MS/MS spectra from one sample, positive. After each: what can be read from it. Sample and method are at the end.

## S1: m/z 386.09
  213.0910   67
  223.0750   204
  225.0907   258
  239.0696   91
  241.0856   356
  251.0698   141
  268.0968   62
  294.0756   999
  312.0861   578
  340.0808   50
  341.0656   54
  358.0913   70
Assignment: Likely metal adduct ion. Eluted at 205 s.

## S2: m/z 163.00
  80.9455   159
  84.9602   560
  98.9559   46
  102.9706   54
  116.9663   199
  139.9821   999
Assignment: Likely inorganic or metal-containing ion. Eluted at 209 s.

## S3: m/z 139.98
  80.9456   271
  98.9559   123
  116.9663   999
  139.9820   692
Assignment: Likely inorganic or metal-containing ion. Eluted at 217 s.

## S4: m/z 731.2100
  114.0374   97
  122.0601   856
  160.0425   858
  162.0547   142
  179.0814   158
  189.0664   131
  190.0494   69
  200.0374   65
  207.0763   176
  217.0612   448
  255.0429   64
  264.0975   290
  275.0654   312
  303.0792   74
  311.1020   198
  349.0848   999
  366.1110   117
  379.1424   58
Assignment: By mass alone: 122.0601 C7H8NO+. No confident formula. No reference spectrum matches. Eluted at 220 s.

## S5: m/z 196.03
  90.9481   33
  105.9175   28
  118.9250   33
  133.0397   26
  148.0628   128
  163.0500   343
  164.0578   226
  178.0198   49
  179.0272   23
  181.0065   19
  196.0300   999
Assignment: Reads as calcium adduct ion (CaC2H12N4O2S+). Eluted at 220 s.

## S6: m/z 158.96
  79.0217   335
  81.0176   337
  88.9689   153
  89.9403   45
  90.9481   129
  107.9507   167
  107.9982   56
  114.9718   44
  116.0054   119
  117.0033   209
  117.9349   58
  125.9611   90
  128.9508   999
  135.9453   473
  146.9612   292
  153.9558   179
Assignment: Likely inorganic or metal-containing ion. Eluted at 207 s.

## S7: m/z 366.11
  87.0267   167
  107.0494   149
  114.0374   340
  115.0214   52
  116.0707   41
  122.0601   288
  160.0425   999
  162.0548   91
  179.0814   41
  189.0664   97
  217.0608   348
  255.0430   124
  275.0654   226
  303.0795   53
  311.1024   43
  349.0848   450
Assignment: By mass alone: 122.0601 C7H8NO+, 107.0494 C7H7O+. No confident formula. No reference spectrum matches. Eluted at 218 s.

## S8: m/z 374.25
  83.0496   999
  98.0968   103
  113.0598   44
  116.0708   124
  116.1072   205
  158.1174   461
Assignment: By mass alone: 116.1072 C6H14NO+, 116.0708 C5H10NO2+, 98.0968 C6H12N+, 83.0496 C5H7O+. No confident formula. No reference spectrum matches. Eluted at 206 s.

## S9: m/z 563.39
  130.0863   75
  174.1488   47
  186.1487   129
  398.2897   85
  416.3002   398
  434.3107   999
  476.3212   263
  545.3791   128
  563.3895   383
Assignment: By mass alone: 130.0863 C6H12NO2+. No confident formula. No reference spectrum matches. Eluted at 212 s.

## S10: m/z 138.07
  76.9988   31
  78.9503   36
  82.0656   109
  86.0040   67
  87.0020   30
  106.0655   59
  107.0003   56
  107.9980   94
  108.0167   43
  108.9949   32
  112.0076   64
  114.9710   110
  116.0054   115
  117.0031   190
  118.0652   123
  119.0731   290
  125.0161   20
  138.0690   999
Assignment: By mass alone: 118.0652 C8H8N+. No confident formula. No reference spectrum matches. Eluted at 210 s.

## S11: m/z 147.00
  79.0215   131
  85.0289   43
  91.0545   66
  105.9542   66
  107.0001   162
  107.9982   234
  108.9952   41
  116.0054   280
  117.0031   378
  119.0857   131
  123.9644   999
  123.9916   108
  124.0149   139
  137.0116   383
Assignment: No confident formula. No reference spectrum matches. Eluted at 201 s.

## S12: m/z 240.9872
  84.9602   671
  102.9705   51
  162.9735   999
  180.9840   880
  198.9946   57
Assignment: Likely inorganic or metal-containing ion. Eluted at 209 s.

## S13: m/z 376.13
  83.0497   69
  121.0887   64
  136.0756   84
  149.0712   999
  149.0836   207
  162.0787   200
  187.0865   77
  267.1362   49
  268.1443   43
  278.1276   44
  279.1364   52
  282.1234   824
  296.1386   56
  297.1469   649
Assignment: By mass alone: 136.0756 C8H10NO+, 83.0497 C5H7O+. No confident formula. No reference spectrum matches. Eluted at 207 s.

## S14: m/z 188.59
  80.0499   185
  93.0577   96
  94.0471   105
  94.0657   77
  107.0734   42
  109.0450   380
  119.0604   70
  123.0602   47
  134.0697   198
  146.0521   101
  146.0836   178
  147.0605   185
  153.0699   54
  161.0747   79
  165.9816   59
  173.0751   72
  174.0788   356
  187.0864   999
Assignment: No confident formula. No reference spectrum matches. Eluted at 213 s.

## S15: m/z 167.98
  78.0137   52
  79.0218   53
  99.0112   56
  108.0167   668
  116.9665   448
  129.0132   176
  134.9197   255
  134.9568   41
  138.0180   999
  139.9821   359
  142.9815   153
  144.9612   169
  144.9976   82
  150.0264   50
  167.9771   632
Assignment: Likely inorganic or metal-containing ion. This scan alone may not settle the call. Eluted at 208 s.

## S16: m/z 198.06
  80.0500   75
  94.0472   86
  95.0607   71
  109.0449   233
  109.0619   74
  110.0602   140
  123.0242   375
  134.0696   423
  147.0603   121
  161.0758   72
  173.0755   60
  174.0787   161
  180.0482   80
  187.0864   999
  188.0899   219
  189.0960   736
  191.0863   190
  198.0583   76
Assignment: By mass alone: 110.0602 C6H8NO+, 80.0500 C5H6N+. No confident formula. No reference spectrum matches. Eluted at 215 s.

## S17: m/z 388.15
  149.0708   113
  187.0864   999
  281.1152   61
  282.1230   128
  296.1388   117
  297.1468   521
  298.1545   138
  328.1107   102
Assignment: No confident formula. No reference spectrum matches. Eluted at 207 s.

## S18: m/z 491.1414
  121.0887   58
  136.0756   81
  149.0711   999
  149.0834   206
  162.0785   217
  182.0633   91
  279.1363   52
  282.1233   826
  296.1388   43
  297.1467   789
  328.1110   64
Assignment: By mass alone: 136.0756 C8H10NO+. No confident formula. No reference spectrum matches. Eluted at 210 s.

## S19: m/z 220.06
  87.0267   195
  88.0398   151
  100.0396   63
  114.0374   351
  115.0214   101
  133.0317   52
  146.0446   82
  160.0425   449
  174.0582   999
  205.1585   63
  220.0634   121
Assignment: By mass alone: 100.0396 C4H6NO2+, 88.0398 C3H6NO2+. No confident formula. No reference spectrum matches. Eluted at 218 s.

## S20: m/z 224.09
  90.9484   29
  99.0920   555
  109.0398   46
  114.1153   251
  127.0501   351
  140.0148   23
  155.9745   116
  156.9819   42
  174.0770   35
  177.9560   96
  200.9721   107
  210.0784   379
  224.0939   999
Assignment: No confident formula. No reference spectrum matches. Eluted at 206 s.

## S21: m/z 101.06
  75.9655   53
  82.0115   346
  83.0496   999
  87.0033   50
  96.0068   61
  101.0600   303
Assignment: By mass alone: 83.0496 C5H7O+. No confident formula. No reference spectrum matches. Eluted at 206 s.

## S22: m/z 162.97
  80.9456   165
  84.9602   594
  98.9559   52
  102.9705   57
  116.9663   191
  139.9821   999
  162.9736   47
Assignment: Likely inorganic or metal-containing ion. Eluted at 210 s.

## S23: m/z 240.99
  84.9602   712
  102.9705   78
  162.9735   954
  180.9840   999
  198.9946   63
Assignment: Likely inorganic or metal-containing ion. Eluted at 218 s.

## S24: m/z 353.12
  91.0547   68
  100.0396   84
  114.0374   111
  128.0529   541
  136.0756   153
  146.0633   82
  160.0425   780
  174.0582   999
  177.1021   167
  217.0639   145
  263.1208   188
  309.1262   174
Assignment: By mass alone: 136.0756 C8H10NO+, 100.0396 C4H6NO2+, 91.0547 C7H7+. Possible markers: 136.0756 (tyrosine immonium). No confident formula. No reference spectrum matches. Eluted at 209 s.

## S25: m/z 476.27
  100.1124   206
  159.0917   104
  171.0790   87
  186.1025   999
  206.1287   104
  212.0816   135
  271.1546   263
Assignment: By mass alone: 159.0917 C10H11N2+, 100.1124 C6H14N+. No confident formula. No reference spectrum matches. Eluted at 209 s.

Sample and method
Instrument: Q Exactive
Run details: material: mixture of 137 standard compounds; dose: 10 uM; method: Q Exactive; run type: standard
Data set: 137 Standarts QE No Background
